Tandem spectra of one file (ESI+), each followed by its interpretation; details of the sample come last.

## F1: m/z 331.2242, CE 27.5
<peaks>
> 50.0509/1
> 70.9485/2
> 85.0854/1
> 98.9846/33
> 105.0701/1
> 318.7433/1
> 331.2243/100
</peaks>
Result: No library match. Ranked ion formulas (unconfirmed): C19H32NaO3+ (score 0.24, explains 59%).

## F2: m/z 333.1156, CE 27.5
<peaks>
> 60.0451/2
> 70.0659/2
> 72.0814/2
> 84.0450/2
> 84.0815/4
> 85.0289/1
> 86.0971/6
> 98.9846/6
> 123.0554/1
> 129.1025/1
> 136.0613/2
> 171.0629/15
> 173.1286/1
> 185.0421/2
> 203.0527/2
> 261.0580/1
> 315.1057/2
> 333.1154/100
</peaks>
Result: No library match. No formula scored well. Precursor loses H2O to 315.1057, C6H10O5 to 171.0629. Fragments with one fitting formula: 129.1025 C6H13N2O+, 123.0554 C6H7N2O+, 86.0971 C5H12N+, 85.0289 C4H5O2+, 84.0815 C5H10N+, 84.0450 C4H6NO+, 72.0814 C4H10N+. Often a marker: 86.0971 (leucine or isoleucine immonium), 84.0815 (lysine or pipecolate immonium); isomers are possible.

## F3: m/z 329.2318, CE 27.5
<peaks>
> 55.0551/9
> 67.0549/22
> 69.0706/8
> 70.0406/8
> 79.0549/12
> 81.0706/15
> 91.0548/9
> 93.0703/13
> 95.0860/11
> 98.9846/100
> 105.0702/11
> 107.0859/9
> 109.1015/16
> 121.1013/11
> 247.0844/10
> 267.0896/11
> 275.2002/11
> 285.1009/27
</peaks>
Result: Tentative composition C18H33O5+. Some main peaks are unassigned, so the spectrum may be mixed.

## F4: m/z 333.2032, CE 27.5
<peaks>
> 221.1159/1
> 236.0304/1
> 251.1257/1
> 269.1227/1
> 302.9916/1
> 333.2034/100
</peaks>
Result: Tentative composition C18H30NaO4+.

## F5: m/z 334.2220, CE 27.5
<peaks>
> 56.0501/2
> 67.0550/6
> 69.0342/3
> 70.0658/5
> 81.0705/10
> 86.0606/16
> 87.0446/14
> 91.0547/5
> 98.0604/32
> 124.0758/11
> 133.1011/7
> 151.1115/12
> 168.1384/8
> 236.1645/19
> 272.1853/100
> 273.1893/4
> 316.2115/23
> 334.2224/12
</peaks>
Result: Ion C16H32NO6+, likely [M+H]+ of C16H31NO6; structure open.

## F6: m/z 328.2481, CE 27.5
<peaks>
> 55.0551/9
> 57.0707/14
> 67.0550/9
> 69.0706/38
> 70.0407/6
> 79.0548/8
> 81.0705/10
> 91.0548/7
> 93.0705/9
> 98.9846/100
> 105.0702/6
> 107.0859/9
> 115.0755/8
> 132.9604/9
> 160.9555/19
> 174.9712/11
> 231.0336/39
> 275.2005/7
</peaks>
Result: Ion C18H34NO4+, likely [M+NH4]+ of C18H30O4; structure open. Some main peaks are unassigned, so the spectrum may be mixed.

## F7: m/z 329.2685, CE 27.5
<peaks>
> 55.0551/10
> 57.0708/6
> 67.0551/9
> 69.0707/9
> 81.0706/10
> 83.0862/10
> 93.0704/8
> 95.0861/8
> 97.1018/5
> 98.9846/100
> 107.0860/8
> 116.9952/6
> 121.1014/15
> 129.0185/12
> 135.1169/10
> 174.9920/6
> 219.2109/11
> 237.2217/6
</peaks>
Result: The ion is C19H37O4+. Some main peaks are unassigned, so the spectrum may be mixed.

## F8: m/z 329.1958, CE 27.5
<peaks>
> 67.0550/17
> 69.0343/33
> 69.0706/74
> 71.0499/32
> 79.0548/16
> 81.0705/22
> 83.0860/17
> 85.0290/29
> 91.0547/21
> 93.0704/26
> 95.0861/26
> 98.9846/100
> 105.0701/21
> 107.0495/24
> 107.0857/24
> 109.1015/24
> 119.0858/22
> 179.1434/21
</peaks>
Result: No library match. No formula scored well. Fragments with one fitting formula: 119.0858 C9H11+, 109.1015 C8H13+, 107.0857 C8H11+, 107.0495 C7H7O+, 105.0701 C8H9+, 95.0861 C7H11+, 93.0704 C7H9+, 91.0547 C7H7+, 85.0290 C4H5O2+, 83.0860 C6H11+, 81.0705 C6H9+, 79.0548 C6H7+, 71.0499 C4H7O+. Often a marker: 91.0547 (benzyl or tropylium); isomers are possible.

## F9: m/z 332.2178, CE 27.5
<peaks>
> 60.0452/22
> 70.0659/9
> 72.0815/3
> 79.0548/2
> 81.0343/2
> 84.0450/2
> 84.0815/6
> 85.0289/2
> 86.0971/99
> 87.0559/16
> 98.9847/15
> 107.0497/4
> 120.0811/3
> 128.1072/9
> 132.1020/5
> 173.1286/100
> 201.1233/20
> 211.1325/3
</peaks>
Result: Tentatively Ser-Ile-Leu, CCC(C)C(NC(=O)C(N)CO)C(=O)NC(CC(C)C)C(=O)O or a related isomer (C15H29N3O5, [M+H]+).
Annotated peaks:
- 60.0452 C2H6NO+
- 70.0659 C4H8N+
- 84.0815 C5H10N+
- 86.0971 C5H12N+
- 87.0559 C3H7N2O+
- 107.0497 C7H7O+
- 128.1072 C7H14NO+
- 132.1020 C6H14NO2+
- 173.1286 C8H17N2O2+ (loss of C7H13NO3)
- 201.1233 C9H17N2O3+ (loss of C6H13NO2)
Possible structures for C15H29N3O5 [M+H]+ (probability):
- Ser-Ile-Ile, CCC(C)C(NC(=O)C(NC(=O)C(N)CO)C(C)CC)C(=O)O (16%)
- Ser-Ile-Leu, CCC(C)C(NC(=O)C(N)CO)C(=O)NC(CC(C)C)C(=O)O (10%)
- Ser-Leu-Leu, CC(C)CC(NC(=O)C(CC(C)C)NC(=O)C(N)CO)C(=O)O (4%)
- Ser-Leu-Ile, CCC(C)C(NC(=O)C(CC(C)C)NC(=O)C(N)CO)C(=O)O (4%)
- other (66%)

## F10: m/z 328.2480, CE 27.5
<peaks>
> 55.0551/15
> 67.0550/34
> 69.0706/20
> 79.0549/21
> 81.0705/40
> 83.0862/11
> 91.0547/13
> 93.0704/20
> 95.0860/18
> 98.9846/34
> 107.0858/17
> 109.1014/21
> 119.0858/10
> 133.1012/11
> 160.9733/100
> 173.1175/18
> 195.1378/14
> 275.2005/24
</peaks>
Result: Ion C18H34NO4+, likely [M+NH4]+ of C18H30O4; structure open.
Annotated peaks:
- 55.0551 C4H7+
- 67.0550 C5H7+
- 69.0706 C5H9+
- 79.0549 C6H7+
- 81.0705 C6H9+
- 83.0862 C6H11+
- 91.0547 C7H7+
- 93.0704 C7H9+
- 95.0860 C7H11+
- 107.0858 C8H11+
- 109.1014 C8H13+
- 119.0858 C9H11+
- 133.1012 C10H13+ (loss of C8H21NO4)
- 173.1175 C9H17O3+ (loss of C9H17NO)
- 195.1378 C12H19O2+ (loss of C6H15NO2)
- 275.2005 C18H27O2+ (loss of 2 H2O + NH3)

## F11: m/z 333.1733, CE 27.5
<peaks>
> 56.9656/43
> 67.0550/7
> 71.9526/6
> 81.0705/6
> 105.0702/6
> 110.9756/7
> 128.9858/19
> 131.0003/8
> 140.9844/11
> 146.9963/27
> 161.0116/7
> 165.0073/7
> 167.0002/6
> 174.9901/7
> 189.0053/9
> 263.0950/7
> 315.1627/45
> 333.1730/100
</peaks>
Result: Reads as calcium adduct ion (CaC18H29O3+).

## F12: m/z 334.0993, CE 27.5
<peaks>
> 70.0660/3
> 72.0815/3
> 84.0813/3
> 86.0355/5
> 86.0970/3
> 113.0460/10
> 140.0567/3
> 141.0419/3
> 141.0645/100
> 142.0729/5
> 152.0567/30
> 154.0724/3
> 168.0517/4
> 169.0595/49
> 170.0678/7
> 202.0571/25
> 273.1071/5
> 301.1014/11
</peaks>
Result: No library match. No formula scored well. Precursor loses C5H8O4 to 202.0571.

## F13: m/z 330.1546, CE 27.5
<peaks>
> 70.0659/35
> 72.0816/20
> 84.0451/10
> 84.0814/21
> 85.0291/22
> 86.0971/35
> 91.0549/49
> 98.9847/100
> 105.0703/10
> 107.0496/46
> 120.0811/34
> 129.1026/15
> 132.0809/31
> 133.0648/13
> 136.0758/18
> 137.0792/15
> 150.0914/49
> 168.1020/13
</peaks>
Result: Tentative composition C15H24NO7+.
Annotated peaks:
- 70.0659 C4H8N+
- 72.0816 C4H10N+
- 84.0451 C4H6NO+
- 84.0814 C5H10N+
- 85.0291 C4H5O2+
- 86.0971 C5H12N+
- 91.0549 C7H7+
- 105.0703 C8H9+
- 107.0496 C7H7O+
- 120.0811 C8H10N+
- 132.0809 C9H10N+ (loss of C6H14O7)
- 133.0648 C9H9O+ (loss of C6H15NO6)
- 136.0758 C8H10NO+ (loss of C7H14O6)
- 150.0914 C9H12NO+ (loss of C6H12O6)
- 168.1020 C9H14NO2+ (loss of C6H10O5)

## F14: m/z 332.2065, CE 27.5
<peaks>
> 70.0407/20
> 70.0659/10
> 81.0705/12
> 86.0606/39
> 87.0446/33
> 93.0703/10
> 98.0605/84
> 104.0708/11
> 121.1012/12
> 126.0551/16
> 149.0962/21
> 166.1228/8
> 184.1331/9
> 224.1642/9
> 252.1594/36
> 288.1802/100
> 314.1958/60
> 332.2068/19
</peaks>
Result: Ion C16H30NO6+, likely [M+H]+ of C16H29NO6; structure open.
Annotated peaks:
- 70.0659 C4H8N+
- 81.0705 C6H9+
- 86.0606 C4H8NO+
- 87.0446 C4H7O2+
- 93.0703 C7H9+
- 98.0605 C5H8NO+
- 104.0708 C4H10NO2+
- 121.1012 C9H13+
- 126.0551 C6H8NO2+
- 149.0962 C10H13O+ (loss of C6H17NO5)
- 166.1228 C10H16NO+ (loss of C6H14O5)
- 184.1331 C10H18NO2+ (loss of C6H12O4)
- 224.1642 C13H22NO2+ (loss of C3H8O4)
- 252.1594 C14H22NO3+ (loss of C2H8O3)
- 332.2068 C16H30NO6+ (precursor)

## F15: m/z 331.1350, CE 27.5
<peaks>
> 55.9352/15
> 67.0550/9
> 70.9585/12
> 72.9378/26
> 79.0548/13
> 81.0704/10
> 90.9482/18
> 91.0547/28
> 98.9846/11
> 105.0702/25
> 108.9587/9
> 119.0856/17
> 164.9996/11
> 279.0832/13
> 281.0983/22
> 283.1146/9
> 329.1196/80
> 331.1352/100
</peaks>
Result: Reads as iron adduct ion (FeC18H27O2+).

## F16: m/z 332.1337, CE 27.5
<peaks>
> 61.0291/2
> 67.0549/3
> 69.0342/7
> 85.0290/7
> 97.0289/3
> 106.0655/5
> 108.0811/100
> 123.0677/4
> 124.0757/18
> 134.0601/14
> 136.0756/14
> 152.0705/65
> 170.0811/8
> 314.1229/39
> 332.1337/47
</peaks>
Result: Tentatively Pyridoxine + O-Hex, Cc1ncc(COC2OC(CO)C(O)C(O)C2O)c(CO)c1O or a related isomer (C14H21NO8, [M+H]+). Likely class: Pyridines and derivatives.
Annotated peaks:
- 69.0342 C4H5O+
- 85.0290 C4H5O2+
- 106.0655 C7H8N+
- 108.0811 C7H10N+
- 124.0757 C7H10NO+
- 134.0601 C8H8NO+ (loss of C6H14O7)
- 136.0756 C8H10NO+ (loss of C6H12O7)
- 152.0705 C8H10NO2+ (loss of C6H12O6)
- 170.0811 C8H12NO3+ (loss of C6H10O5)
- 332.1337 C14H22NO8+ (precursor)
Possible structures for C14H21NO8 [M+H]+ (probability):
- Pyridoxine + O-Hex, Cc1ncc(COC2OC(CO)C(O)C(O)C2O)c(CO)c1O (24%)
- Cc1ncc(COCC2OC(O)C(O)C(O)C2O)c(CO)c1O (6%)
- Cc1ncc(COC2(CO)OC(CO)C(O)C2O)c(CO)c1O (4%)
- other (66%)

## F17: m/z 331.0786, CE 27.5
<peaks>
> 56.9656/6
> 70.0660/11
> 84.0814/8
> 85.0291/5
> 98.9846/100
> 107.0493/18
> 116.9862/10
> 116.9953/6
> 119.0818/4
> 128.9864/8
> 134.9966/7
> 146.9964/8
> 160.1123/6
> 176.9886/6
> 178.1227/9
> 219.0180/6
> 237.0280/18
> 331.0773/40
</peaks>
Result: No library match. No formula scored well. Fragments with one fitting formula: 107.0493 C7H7O+, 85.0291 C4H5O2+, 84.0814 C5H10N+.

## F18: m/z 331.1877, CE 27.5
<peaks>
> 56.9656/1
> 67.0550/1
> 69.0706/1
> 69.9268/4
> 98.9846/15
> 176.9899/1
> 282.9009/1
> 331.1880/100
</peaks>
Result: Ion C18H28NaO4+, likely [M+Na]+ of C18H28O4; structure open.
Annotated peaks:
- 67.0550 C5H7+
- 69.0706 C5H9+
- 331.1880 C18H28NaO4+ (precursor)
Possible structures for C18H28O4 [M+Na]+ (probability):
- 5-O-Methylembelin, CCCCCCCCCCCC1=C(O)C(=O)C=C(OC)C1=O (18%)
- other (82%)

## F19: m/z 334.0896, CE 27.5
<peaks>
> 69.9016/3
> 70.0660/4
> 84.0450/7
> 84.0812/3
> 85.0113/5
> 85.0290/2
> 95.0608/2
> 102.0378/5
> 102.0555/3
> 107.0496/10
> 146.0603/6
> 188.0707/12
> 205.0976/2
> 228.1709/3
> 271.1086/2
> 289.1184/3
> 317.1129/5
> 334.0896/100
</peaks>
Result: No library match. Ranked ion formulas (unconfirmed): C20H16NO2S+ (score 0.30, explains 64%); C14H17NNaO7+ (score 0.10, explains 53%). Fragments with one fitting formula: 107.0496 C7H7O+, 102.0555 C4H8NO2+, 95.0608 C5H7N2+, 85.0290 C4H5O2+, 84.0812 C5H10N+, 84.0450 C4H6NO+. Often a marker: 84.0812 (lysine or pipecolate immonium), 84.0450 (glutamate or glutamine fragment); isomers are possible.

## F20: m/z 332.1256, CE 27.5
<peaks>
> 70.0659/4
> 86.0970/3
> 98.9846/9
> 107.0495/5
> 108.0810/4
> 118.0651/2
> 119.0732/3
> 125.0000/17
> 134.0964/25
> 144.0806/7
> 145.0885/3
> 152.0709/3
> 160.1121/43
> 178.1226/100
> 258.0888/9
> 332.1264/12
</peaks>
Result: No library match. Ranked ion formulas (unconfirmed): C14H23NO6P+ (score 0.15, explains 74%). Fragments with one fitting formula: 160.1121 C11H14N+, 134.0964 C9H12N+.

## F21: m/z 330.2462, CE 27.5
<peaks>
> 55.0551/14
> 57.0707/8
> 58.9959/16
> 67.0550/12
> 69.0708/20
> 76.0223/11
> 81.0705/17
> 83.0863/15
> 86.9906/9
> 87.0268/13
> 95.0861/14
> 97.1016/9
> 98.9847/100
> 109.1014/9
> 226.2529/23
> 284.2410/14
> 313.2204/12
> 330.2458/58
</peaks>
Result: Ion C18H36NO2S+, likely [M+H]+ of C18H35NO2S; structure open. Likely class: Carboxylic acids and derivatives.
Annotated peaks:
- 55.0551 C4H7+
- 57.0707 C4H9+
- 58.9959 C2H3S+
- 67.0550 C5H7+
- 69.0708 C5H9+
- 76.0223 C2H6NS+
- 81.0705 C6H9+
- 83.0863 C6H11+
- 86.9906 C3H3OS+
- 87.0268 C4H7S+
- 95.0861 C7H11+
- 97.1016 C7H13+
- 109.1014 C8H13+
- 226.2529 C15H32N+ (loss of C3H4O2S)
- 284.2410 C17H34NS+ (loss of CH2O2)
- 313.2204 C18H33O2S+ (loss of NH3)
- 330.2458 C18H36NO2S+ (precursor)
Possible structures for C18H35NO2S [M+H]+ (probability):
- CCCCCCCCCCCCCCC1NC(C(=O)O)CS1 (in silico) (21%)
- other (79%)

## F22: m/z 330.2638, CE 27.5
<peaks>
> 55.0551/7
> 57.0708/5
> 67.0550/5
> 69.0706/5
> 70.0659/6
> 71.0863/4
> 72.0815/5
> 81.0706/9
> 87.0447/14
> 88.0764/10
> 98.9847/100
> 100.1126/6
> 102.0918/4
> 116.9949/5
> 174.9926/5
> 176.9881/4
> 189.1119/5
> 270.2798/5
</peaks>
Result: Ion C18H36NO4+, likely [M+NH4]+ of C18H32O4; structure open. Some main peaks are unassigned, so the spectrum may be mixed.

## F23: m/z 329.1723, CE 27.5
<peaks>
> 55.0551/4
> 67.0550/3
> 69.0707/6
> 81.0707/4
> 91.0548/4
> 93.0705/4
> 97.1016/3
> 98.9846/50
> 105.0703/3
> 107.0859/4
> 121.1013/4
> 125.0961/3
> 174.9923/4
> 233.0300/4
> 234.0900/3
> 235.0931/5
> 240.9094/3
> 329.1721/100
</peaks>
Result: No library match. Ranked ion formulas (unconfirmed): C13H30O7P+ (score 0.27, explains 48%). Fragments with one fitting formula: 125.0961 C8H13O+, 121.1013 C9H13+, 107.0859 C8H11+, 105.0703 C8H9+, 97.1016 C7H13+, 93.0705 C7H9+, 91.0548 C7H7+.

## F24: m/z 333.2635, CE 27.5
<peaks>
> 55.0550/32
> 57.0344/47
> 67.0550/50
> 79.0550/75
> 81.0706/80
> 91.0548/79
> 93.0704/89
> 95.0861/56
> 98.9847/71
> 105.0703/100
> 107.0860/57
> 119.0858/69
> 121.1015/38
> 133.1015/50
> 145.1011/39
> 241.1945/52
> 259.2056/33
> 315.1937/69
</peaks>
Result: Tentative composition C18H37O5+.
Annotated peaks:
- 55.0550 C4H7+
- 57.0344 C3H5O+
- 67.0550 C5H7+
- 79.0550 C6H7+
- 81.0706 C6H9+
- 91.0548 C7H7+
- 93.0704 C7H9+
- 95.0861 C7H11+
- 105.0703 C8H9+
- 107.0860 C8H11+
- 119.0858 C9H11+
- 121.1015 C9H13+
- 133.1015 C10H13+
- 145.1011 C11H13+ (loss of C7H24O5)
Possible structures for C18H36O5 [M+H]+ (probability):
- Isophloionolic acid, O=C(O)CCCCCCCC(O)C(O)CCCCCCCCO (21%)
- other (79%)

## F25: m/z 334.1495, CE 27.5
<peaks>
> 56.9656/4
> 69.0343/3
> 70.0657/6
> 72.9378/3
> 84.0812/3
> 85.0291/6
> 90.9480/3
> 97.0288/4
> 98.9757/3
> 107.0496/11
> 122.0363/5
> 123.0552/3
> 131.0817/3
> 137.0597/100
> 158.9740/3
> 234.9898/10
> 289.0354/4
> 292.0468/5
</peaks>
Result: Ion C14H24NO8+, likely [M+NH4]+ of C14H20O8; structure open.
Annotated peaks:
- 85.0291 C4H5O2+
- 97.0288 C5H5O2+
- 107.0496 C7H7O+
- 137.0597 C8H9O2+ (loss of C6H15NO6)

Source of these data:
Study organism: Cucurbita moschata
MS platform: Q Exactive
Study: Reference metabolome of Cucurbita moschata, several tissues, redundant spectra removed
